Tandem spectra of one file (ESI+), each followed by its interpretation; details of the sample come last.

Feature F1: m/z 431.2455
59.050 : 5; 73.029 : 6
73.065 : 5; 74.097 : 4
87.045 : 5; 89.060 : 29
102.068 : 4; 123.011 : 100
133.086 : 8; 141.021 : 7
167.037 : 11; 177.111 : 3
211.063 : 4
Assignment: By mass alone: 133.086 C6H13O3+, 89.060 C4H9O2+, 73.029 C3H5O2+. It comes off at 6.1 min.

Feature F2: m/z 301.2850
57.071 : 4; 58.066 : 4 C3H8N+
70.066 : 17 C4H8N+; 81.070 : 6 C6H9+
85.065 : 4; 88.040 : 7 C3H6NO2+
93.070 : 4; 95.086 : 5 C7H11+
107.086 : 6 C8H11+ (C9H26N2O2 lost); 109.102 : 4
116.071 : 75 C5H10NO2+ (C12H27N lost); 119.085 : 5 C9H11+ (C8H26N2O2 lost)
121.102 : 5 C9H13+ (C8H24N2O2 lost); 131.086 : 4
143.086 : 4; 145.100 : 6 C11H13+ (C6H24N2O2 lost)
147.117 : 4; 157.101 : 5
159.117 : 6 C12H15+ (C5H22N2O2 lost); 173.096 : 4
183.117 : 5; 185.096 : 4
185.133 : 5; 195.116 : 5
198.221 : 4 C13H28N+ (C4H9NO2 lost); 199.112 : 4
209.132 : 4; 213.128 : 4
226.253 : 100 C15H32N+ (C2H5NO2 lost); 227.142 : 4
237.163 : 4; 241.122 : 4
255.139 : 6; 255.174 : 13
283.168 : 9; 301.285 : 79 C17H37N2O2+ (precursor)
Assignment: [M+H]+ of C17H36N2O2; a weak lead is 2-[3-(dodecylamino)propylamino]acetic acid, CCCCCCCCCCCCNCCCNCC(=O)O or something close to it. It comes off at 6.1 min.
Possible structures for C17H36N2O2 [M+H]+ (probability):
  2-[3-(dodecylamino)propylamino]acetic acid, CCCCCCCCCCCCNCCCNCC(=O)O: 0.52
  not listed: 0.48

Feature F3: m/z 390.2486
57.070 : 12 C4H9+; 74.097 : 100 C4H12N+
303.333 : 5
Assignment: Tentative composition C19H36NO7+. It comes off at 6.4 min.

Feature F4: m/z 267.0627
55.019 : 18 C3H3O+; 69.071 : 7 C5H9+ (C4H7O7P lost)
81.070 : 6 C6H9+ (C3H7O7P lost); 95.086 : 9 C7H11+ (C2H5O7P lost)
102.995 : 5; 107.086 : 7 C8H11+ (CH5O7P lost)
109.065 : 7 C7H9O+ (C2H7O6P lost); 109.101 : 5 C8H13+ (CH3O7P lost)
119.086 : 8 C9H11+ (H5O7P lost); 131.026 : 8
133.101 : 8; 147.116 : 5
153.102 : 7; 159.021 : 28 C6H8O3P+ (C3H8O4 lost)
161.097 : 7; 165.091 : 5
177.031 : 15 C6H10O4P+ (C3H6O3 lost); 183.117 : 7
189.128 : 7; 207.117 : 5
211.114 : 6; 213.031 : 20 C9H10O4P+ (3 H2O lost)
225.128 : 7; 231.042 : 27 C9H12O5P+ (2 H2O lost)
231.139 : 6; 249.052 : 100 C9H14O6P+ (H2O lost)
249.081 : 9; 267.065 : 8 C9H16O7P+ (precursor)
Assignment: [M+H]+ of C9H15O7P; best candidate, uncertain: 3-[bis(2-carboxyethyl)phosphoryl]propanoic acid, O=C(O)CCP(=O)(CCC(=O)O)CCC(=O)O. Class: Carboxylic acids and derivatives. It comes off at 6.4 min.
Possible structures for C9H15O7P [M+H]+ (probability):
  3-[bis(2-carboxyethyl)phosphoryl]propanoic acid, O=C(O)CCP(=O)(CCC(=O)O)CCC(=O)O: 0.52
  not listed: 0.48

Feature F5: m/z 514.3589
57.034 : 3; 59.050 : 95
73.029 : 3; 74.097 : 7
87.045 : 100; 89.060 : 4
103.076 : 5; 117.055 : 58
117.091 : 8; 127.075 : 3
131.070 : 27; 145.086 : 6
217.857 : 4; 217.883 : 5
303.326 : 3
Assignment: By mass alone: 145.086 C7H13O3+, 131.070 C6H11O3+, 117.091 C6H13O2+, 117.055 C5H9O3+, 87.045 C4H7O2+, 74.097 C4H12N+. It comes off at 6.7 min.

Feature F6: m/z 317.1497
57.070 : 11 C4H9+; 69.070 : 10 C5H9+
71.050 : 7 C4H7O+; 74.097 : 100 C4H12N+
81.070 : 9 C6H9+; 93.070 : 10 C7H9+
95.086 : 9 C7H11+; 103.039 : 14 C4H7O3+
105.070 : 8 C8H9+; 107.086 : 14 C8H11+
109.101 : 11 C8H13+; 119.085 : 9 C9H11+ (C8H10N2O4 lost)
133.101 : 9 C10H13+ (C7H8N2O4 lost); 135.080 : 9 C9H11O+ (C8H10N2O3 lost)
143.086 : 8 C11H11+ (C6H10N2O4 lost); 145.101 : 11 C11H13+ (C6H8N2O4 lost)
147.117 : 7 C11H15+ (C6H6N2O4 lost); 149.096 : 9 C10H13O+ (C7H8N2O3 lost)
157.101 : 9 C12H13+ (C5H8N2O4 lost); 159.117 : 9 C12H15+ (C5H6N2O4 lost)
169.101 : 7 C13H13+ (C4H8N2O4 lost); 171.116 : 9 C13H15+ (C4H6N2O4 lost)
173.132 : 7; 183.116 : 7 C14H15+ (C3H6N2O4 lost)
211.148 : 7 C16H19+ (CH2N2O4 lost); 215.142 : 8
229.134 : 83 C14H17N2O+ (C3H4O3 lost); 253.158 : 9
255.148 : 11; 257.129 : 40 C15H17N2O2+ (C2H4O2 lost)
271.143 : 21; 271.170 : 14
289.154 : 28; 299.133 : 12
299.165 : 9; 299.200 : 7
Assignment: Tentative composition C17H21N2O4+. It comes off at 6.8 min.

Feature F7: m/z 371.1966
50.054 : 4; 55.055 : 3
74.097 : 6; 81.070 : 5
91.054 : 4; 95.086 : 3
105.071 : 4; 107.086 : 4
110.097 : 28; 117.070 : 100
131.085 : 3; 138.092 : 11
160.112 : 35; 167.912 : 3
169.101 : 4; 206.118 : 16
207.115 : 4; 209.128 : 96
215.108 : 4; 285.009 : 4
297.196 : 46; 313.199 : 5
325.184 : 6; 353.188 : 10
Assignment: Losses from the precursor: C2H2O3 to 297.196. By mass alone: 160.112 C11H14N+, 138.092 C8H12NO+, 117.070 C9H9+, 110.097 C7H12N+, 74.097 C4H12N+. It comes off at 6.9 min.

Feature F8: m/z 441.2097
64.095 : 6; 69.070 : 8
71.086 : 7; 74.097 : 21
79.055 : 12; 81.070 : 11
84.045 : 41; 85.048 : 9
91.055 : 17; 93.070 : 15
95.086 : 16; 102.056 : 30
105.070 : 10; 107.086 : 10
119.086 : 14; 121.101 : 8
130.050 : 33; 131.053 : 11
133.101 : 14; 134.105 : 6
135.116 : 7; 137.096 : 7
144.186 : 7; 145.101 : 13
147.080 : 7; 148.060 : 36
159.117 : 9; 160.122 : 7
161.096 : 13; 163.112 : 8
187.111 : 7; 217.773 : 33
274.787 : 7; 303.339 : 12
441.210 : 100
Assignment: Tentative composition C20H34NaO9+. This spectrum alone may not be enough to confirm it. It comes off at 6.9 min.

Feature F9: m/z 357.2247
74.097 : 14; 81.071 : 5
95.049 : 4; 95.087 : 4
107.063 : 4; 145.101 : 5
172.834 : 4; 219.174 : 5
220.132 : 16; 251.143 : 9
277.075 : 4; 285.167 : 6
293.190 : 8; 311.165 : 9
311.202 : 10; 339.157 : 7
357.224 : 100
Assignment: By mass alone: 95.049 C6H7O+, 74.097 C4H12N+. It comes off at 7.2 min.

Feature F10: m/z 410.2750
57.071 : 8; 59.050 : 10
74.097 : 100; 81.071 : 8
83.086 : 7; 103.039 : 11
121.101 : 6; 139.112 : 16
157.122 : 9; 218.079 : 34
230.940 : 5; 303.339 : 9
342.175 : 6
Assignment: By mass alone: 157.122 C9H17O2+, 139.112 C9H15O+, 121.101 C9H13+, 103.039 C4H7O3+, 83.086 C6H11+. It comes off at 7.2 min.

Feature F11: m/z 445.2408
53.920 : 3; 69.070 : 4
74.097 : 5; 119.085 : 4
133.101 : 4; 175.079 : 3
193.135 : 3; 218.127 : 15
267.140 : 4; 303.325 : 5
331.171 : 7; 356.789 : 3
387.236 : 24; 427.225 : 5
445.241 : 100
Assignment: By mass alone: 119.085 C9H11+, 74.097 C4H12N+, 69.070 C5H9+. It comes off at 7.2 min.

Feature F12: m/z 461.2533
74.097 : 24; 81.034 : 64 C5H5O+
93.070 : 13 C7H9+; 95.050 : 19 C6H7O+
95.086 : 22 C7H11+; 105.070 : 13 C8H9+
107.086 : 15 C8H11+; 119.086 : 19 C9H11+
121.102 : 19 C9H13+; 123.045 : 24 C7H7O2+
133.065 : 14 C9H9O+; 135.081 : 20 C9H11O+
143.086 : 13 C11H11+; 145.101 : 21 C11H13+
147.080 : 16 C10H11O+; 147.117 : 14 C11H15+
157.101 : 24 C12H13+; 171.117 : 40 C13H15+
181.102 : 13 C14H13+; 183.118 : 21 C14H15+
187.148 : 16 C14H19+; 197.133 : 30 C15H17+
199.113 : 18 C14H15O+; 199.148 : 13 C15H19+
218.907 : 21; 218.934 : 25
223.149 : 15 C17H19+; 225.127 : 19 C16H17O+
231.138 : 16 C15H19O2+; 243.137 : 20 C16H19O2+
257.154 : 15 C17H21O2+; 271.151 : 100
283.169 : 15 C19H23O2+ (C7H14O5 lost); 299.144 : 17
303.160 : 26 C18H23O4+ (C8H14O3 lost); 355.228 : 14 C23H31O3+ (C3H6O4 lost)
Assignment: Likely formula C26H36O7 ([M+H]+, ion C26H37O7+). It comes off at 7.5 min.

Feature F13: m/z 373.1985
55.055 : 8 C4H7+; 74.097 : 7
93.070 : 7 C7H9+; 95.086 : 7 C7H11+
101.060 : 7 C5H9O2+; 107.086 : 9 C8H11+
111.044 : 14 C6H7O2+; 119.086 : 10 C9H11+
145.102 : 7 C11H13+; 147.081 : 7 C10H11O+
155.071 : 17 C8H11O3+; 163.074 : 6
173.081 : 21 C8H13O4+; 318.141 : 6
347.176 : 7; 355.187 : 14 C20H28NaO4+ (H2O lost)
355.262 : 8; 373.200 : 100 C20H30NaO5+ (precursor)
Assignment: Tentative composition C20H30NaO5+. It comes off at 8.1 min.

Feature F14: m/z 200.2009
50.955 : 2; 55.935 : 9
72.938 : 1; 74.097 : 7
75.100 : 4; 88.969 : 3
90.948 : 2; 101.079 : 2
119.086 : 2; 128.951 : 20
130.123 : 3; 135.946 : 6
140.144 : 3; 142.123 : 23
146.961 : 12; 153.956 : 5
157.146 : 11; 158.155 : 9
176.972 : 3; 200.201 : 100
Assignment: Composition C12H26NO+; not identified further. This scan alone may not settle the call. It comes off at 8.5 min.

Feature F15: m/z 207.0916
81.070 : 1; 85.029 : 1
89.060 : 1; 91.011 : 1
93.070 : 1; 95.086 : 1
107.086 : 1; 115.964 : 2
119.086 : 1; 121.101 : 1
133.101 : 1; 133.975 : 1
137.095 : 1; 147.117 : 1
149.132 : 1; 151.111 : 1
153.070 : 1 C12H9+ (C2H2N2 lost); 161.096 : 1
161.133 : 1; 167.073 : 1
178.078 : 2; 180.081 : 13 C13H10N+ (HCN lost)
189.129 : 1; 189.164 : 2
190.065 : 8 C14H8N+ (NH3 lost); 191.074 : 2 C14H9N+•
192.068 : 3 C13H8N2+•; 194.060 : 1
196.076 : 2; 205.076 : 2
207.092 : 100 C14H11N2+ (precursor)
Assignment: Likely formula C14H10N2 ([M+H]+, ion C14H11N2+). It comes off at 8.7 min.
Possible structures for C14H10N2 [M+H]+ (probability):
  Phenanthrene-9,10-diimine, N=C1C(=N)c2ccccc2-c2ccccc21: 0.10
  C1=CNC2=C(N1)c1cccc3cccc2c13: 0.09
  not listed: 0.81

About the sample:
Source given for the study: environmental samples
Mass spectrometer: Q Exactive HF
Preparation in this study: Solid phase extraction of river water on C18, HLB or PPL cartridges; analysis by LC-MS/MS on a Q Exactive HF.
Sample: material: river water dissolved organic matter; extract: HLB solid phase extraction
Study: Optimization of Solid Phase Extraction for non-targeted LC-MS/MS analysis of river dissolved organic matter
